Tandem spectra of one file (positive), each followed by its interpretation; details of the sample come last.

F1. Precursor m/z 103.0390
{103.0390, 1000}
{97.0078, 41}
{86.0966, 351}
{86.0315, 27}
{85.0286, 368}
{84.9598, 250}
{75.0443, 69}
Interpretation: Neutral losses: H2O to 85.0286, CO to 75.0443. Fragments with one fitting formula: 85.0286 C4H5O2+, 75.0443 C3H7O2+. Formula: undetermined. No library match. Eluted at 5.1 min.

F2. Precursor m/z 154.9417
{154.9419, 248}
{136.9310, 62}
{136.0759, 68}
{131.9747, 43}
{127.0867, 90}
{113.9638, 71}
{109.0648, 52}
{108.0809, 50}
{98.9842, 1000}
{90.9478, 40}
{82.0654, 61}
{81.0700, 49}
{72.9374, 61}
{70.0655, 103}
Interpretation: Formula: undetermined. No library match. Eluted at 5.1 min.

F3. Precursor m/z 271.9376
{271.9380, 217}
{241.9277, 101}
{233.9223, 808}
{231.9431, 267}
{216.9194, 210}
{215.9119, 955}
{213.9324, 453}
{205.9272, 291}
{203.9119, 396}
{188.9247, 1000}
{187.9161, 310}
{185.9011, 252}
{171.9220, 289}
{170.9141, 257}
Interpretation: Reads as inorganic or metal-containing ion. (p = 0.80). Eluted at 5.1 min.

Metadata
Species: Ampelomyces
MS platform: Q Exactive
Sample metadata: material: fungal Mycelia; extract: methanol-water (1:1); method: Scherzo column, positive ESI, Q Exactive
Study: Tomato Endophyte Positive Mode
